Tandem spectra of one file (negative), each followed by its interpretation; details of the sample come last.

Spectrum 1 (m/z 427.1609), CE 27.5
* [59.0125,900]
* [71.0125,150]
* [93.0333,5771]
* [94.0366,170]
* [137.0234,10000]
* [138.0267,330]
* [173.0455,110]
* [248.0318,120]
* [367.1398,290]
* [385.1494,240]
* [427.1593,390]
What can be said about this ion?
Ion formula probably C20H27O10-. This spectrum alone may not be enough to confirm it.

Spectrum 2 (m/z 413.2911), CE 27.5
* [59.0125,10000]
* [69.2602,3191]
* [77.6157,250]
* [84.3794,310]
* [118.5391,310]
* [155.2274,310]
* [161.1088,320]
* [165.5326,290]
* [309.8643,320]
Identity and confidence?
C23H41O6-; most likely C23H42O6 as [M-H]-. No structure assigned.

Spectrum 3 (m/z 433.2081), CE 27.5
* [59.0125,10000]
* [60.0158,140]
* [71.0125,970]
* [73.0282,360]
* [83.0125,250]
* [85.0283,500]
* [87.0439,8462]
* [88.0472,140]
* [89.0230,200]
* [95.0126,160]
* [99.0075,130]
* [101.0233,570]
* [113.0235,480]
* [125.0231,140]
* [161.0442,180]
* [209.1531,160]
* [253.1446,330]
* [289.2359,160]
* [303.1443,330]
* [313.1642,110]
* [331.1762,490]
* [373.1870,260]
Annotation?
Ion formula probably C20H33O10-. This spectrum alone may not be enough to confirm it.

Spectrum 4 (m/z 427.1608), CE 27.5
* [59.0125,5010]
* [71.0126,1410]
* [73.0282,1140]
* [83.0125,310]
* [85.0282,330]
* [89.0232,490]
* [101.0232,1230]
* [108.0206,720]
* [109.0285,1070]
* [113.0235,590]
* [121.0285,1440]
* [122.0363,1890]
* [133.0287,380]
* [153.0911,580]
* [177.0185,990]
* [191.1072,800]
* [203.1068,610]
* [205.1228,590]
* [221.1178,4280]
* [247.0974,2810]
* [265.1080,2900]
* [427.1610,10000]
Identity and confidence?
Ion formula probably C20H27O10-. This spectrum alone may not be enough to confirm it.

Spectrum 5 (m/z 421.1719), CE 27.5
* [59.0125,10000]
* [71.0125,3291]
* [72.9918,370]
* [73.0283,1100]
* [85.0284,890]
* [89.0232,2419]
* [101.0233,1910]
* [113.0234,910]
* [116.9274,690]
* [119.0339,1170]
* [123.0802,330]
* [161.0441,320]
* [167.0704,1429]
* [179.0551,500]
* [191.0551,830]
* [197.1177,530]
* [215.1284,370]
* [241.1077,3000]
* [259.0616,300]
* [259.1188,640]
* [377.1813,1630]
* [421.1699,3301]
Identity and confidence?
Ion formula probably C18H29O11-. This spectrum alone may not be enough to confirm it.

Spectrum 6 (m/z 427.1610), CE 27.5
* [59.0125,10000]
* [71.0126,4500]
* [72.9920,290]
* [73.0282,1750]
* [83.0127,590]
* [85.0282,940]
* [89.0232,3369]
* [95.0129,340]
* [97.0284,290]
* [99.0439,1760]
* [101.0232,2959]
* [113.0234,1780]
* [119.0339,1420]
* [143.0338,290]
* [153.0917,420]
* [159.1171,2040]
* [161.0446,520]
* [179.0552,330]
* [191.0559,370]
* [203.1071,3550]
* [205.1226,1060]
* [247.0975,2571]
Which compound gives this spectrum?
Ion formula probably C20H27O10-. This spectrum alone may not be enough to confirm it.

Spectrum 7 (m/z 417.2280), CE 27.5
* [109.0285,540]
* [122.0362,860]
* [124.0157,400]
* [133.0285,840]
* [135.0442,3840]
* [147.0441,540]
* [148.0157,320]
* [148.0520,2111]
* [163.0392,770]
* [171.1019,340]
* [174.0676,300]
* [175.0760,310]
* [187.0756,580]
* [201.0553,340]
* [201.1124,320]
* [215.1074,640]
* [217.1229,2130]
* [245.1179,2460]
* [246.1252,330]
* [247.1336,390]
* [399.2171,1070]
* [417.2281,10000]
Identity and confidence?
C24H33O6-; most likely C24H34O6 as [M-H]-. No structure assigned.

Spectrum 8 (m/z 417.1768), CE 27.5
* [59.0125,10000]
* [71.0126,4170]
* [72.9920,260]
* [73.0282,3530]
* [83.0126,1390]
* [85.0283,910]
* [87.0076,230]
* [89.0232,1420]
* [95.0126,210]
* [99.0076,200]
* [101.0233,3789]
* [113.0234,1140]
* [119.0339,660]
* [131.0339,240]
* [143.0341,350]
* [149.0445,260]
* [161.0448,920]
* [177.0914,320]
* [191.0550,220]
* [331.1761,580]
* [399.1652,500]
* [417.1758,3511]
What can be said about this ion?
Ranked ion formulas (unconfirmed): C20H25N4O6- 0.09. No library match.

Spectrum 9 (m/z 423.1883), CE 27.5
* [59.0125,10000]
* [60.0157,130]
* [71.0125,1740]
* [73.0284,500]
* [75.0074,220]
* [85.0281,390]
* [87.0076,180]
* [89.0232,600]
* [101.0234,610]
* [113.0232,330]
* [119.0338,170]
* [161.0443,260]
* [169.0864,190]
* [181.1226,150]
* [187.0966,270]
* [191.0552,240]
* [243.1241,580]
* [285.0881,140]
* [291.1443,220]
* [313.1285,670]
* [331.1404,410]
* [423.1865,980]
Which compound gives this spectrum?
Ranked ion formulas (unconfirmed): C19H27N4O7- 0.30. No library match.

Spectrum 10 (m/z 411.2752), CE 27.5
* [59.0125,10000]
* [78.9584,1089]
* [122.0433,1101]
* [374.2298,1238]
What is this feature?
C23H39O6-; most likely C23H40O6 as [M-H]-. No structure assigned.

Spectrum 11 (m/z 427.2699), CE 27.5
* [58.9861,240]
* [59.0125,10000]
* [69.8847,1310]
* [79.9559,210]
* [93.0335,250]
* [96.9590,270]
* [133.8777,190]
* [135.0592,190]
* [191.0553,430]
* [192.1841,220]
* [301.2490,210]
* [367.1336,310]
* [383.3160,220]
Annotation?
Ion formula probably C23H39O7-.

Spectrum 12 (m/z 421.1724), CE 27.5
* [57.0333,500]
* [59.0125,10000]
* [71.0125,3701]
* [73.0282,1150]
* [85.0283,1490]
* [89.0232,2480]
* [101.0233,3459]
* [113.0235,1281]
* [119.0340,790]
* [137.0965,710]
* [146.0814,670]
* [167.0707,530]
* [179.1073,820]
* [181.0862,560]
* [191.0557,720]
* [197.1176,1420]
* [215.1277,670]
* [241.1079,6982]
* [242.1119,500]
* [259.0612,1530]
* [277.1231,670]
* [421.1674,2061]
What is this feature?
Ion formula probably C18H29O11-. This spectrum alone may not be enough to confirm it.

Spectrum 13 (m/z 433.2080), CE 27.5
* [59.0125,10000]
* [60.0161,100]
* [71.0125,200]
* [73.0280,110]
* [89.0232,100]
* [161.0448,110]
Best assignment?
Ion formula C20H33O10-; adduct and structure open.

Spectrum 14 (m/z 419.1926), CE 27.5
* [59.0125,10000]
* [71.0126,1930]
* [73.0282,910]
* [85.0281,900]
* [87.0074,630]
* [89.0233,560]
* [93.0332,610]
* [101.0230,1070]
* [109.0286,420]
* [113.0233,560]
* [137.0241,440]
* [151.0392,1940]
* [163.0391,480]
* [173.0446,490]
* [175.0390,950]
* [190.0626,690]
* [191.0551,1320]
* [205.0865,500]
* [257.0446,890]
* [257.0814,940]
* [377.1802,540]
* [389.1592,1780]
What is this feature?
Ranked ion formulas (unconfirmed): C21H28FN4O2S- 0.73. Top candidate: [M-H]- of C21H29FN4O2S. Assuming C21H28FN4O2S-: assigned ions: 257.0814 C16H14FS-, 257.0446 C15H10FOS-, 191.0551 C8H12FO2S-, 190.0626 C9H8N3O2-, 173.0446 C8H10FOS-. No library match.

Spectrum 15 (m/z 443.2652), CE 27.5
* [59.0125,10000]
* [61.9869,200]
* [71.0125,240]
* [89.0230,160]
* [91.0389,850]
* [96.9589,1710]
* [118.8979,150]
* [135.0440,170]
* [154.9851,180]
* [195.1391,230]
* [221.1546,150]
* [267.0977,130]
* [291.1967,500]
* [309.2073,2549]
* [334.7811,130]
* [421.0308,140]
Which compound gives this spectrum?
Ion formula probably C23H39O8-. This spectrum alone may not be enough to confirm it.

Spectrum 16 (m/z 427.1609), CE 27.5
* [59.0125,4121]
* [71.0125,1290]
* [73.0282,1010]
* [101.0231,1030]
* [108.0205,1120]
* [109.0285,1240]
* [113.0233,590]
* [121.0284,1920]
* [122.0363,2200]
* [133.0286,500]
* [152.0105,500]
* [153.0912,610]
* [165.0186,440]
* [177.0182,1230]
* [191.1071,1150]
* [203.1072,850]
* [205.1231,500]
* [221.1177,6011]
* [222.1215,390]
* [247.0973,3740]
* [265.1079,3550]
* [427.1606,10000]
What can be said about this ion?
Losses from the precursor: C6H10O5 to 265.1079, C6H12O6 to 247.0973. By mass alone: 122.0363 C5H4N3O-, 108.0205 C4H2N3O-. Formula: undetermined. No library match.

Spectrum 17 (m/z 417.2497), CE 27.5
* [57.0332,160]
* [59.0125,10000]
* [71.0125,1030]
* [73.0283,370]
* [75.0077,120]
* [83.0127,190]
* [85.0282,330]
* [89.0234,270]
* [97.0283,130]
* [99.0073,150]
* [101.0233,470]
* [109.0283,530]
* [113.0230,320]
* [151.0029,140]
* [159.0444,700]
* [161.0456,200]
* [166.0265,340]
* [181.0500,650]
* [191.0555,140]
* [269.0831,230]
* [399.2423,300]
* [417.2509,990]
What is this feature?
Ranked ion formulas (unconfirmed): C22H33N4O4- 0.09. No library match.

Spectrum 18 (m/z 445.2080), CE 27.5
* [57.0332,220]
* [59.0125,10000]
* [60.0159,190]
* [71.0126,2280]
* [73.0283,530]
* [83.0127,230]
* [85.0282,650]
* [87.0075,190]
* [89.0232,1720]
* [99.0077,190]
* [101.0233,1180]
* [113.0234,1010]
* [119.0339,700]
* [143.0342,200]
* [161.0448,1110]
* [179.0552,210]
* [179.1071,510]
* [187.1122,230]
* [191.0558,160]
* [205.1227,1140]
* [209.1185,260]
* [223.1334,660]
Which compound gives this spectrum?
Ion formula probably C21H33O10-. This spectrum alone may not be enough to confirm it.

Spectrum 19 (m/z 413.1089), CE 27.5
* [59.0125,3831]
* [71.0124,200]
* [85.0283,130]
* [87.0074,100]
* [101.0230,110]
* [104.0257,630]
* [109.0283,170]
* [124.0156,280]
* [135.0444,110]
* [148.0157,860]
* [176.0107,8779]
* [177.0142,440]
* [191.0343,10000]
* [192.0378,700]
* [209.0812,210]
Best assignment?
Ranked ion formulas (unconfirmed): C20H18FN4O3S- 0.88. Top candidate: [M-H]- of C20H19FN4O3S. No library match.

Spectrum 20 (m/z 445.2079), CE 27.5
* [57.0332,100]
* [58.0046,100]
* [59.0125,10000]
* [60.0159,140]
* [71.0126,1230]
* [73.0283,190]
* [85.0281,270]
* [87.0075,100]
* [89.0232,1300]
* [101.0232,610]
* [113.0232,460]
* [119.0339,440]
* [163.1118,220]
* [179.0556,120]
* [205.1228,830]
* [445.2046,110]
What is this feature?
Ion formula probably C21H33O10-. This spectrum alone may not be enough to confirm it.

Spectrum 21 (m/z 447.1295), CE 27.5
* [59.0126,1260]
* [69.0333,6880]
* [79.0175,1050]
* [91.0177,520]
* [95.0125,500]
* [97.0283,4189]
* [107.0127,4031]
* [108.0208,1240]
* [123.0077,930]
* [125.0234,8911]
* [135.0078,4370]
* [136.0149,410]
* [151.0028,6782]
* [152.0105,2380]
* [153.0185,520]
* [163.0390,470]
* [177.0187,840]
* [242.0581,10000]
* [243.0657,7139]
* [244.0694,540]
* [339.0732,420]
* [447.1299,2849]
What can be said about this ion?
Ion formula probably C22H23O10-. This spectrum alone may not be enough to confirm it.

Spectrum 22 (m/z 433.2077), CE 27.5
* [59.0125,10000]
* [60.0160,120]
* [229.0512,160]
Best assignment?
Ion formula C20H33O10-; adduct and structure open.

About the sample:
Study organism: Morus alba
Mass spectrometer: Q Exactive
Study: Reference metabolome of Morus alba, several tissues, redundant spectra removed
